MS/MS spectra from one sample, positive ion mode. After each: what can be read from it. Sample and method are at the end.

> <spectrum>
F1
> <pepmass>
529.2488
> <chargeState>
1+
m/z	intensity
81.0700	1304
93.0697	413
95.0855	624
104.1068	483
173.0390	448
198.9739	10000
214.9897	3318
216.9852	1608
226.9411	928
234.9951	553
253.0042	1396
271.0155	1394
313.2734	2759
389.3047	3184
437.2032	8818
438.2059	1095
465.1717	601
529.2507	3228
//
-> Small ions: 95.0855 C7H11+, 81.0700 C6H9+. Formula: undetermined. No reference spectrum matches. Retention 6.4 min.

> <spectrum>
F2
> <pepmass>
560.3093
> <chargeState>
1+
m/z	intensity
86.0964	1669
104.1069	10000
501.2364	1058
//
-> Likely the lipid LPC 18:1 (C26H52NO7P, [M+K]+). Estimated probability 0.89. Retention 6.4 min.
Fragment ions: m/z 501.2364 C23H43KO7P+ (loss of C3H9N); m/z 104.1069 C5H14NO+; m/z 86.0964 C5H12N+

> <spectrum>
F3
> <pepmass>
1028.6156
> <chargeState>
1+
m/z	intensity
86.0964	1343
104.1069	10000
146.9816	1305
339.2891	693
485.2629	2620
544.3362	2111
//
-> Small ions: 104.1069 C5H14NO+, 86.0964 C5H12N+. Formula: undetermined. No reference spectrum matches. Retention 6.4 min.

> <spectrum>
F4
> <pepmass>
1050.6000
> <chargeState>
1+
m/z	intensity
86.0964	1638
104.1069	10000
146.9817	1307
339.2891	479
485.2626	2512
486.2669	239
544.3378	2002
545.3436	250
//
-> Small ions: 104.1069 C5H14NO+, 86.0964 C5H12N+. Formula: undetermined. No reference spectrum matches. Retention 6.4 min.

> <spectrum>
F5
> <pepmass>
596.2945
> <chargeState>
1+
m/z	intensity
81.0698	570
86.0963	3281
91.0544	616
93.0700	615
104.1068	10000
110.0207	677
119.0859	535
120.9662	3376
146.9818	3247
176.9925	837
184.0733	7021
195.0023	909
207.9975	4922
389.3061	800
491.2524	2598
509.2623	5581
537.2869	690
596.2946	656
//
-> A weak lead: LPS 22:4, C28H48NO9P, [M+Na]+. Another ion of the same compound would help confirm this. Estimated probability 0.54. Retention 6.4 min.
Fragment ions: m/z 596.2946 C28H48NNaO9P+ (precursor); m/z 509.2623 C25H43NaO7P+ (loss of C3H5NO2); m/z 491.2524 C25H41NaO6P+; m/z 389.3061 C25H41O3+; m/z 207.9975 C3H8NNaO6P+; m/z 195.0023 C3H9NaO6P+; m/z 176.9925 C3H7NaO5P+; m/z 146.9818 C2H5NaO4P+; m/z 119.0859 C9H11+; m/z 110.0207 C3H5NNaO2+; m/z 104.1068 C5H14NO+; m/z 93.0700 C7H9+; m/z 91.0544 C7H7+; m/z 86.0963 C5H12N+; m/z 81.0698 C6H9+

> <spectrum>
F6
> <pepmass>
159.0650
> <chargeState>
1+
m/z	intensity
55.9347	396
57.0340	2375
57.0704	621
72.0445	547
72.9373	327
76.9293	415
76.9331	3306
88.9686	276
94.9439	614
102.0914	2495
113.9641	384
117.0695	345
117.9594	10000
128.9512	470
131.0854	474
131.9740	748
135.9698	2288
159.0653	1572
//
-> Best ion formula, uncertain: C7H11O4+. This scan alone may not settle the call. Retention 6.4 min.

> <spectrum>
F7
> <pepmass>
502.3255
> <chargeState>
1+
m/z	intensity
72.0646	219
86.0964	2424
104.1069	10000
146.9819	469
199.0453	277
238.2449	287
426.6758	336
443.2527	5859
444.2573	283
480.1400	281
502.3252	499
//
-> C24H50NNaO6P+; most likely C24H50NO6P as [M+Na]+. No structure assigned. Estimated probability 1.00. Retention 6.4 min.
Fragment ions: m/z 502.3252 C24H50NNaO6P+ (precursor); m/z 443.2527 C21H41NaO6P+ (loss of C3H9N); m/z 146.9819 C2H5NaO4P+; m/z 104.1069 C5H14NO+; m/z 86.0964 C5H12N+

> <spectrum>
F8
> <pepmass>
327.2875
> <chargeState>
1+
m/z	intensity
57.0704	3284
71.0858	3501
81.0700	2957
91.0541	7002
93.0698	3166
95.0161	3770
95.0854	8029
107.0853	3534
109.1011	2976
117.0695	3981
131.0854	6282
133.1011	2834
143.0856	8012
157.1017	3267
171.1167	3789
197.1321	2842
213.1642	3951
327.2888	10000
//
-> Small ions: 117.0695 C9H9+, 109.1011 C8H13+, 107.0853 C8H11+, 95.0854 C7H11+, 93.0698 C7H9+, 91.0541 C7H7+, 81.0700 C6H9+, 71.0858 C5H11+, 57.0704 C4H9+. Candidate ion formulas, none certain: C20H39O3+ 0.19. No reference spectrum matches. Retention 6.5 min.

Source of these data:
Organism: Mus musculus
Instrument: Q Exactive
Preparation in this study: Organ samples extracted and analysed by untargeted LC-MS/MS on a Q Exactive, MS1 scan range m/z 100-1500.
Sex: female
Material: lung
Project: ABX 3D Mouse Plates 22-28
MassIVE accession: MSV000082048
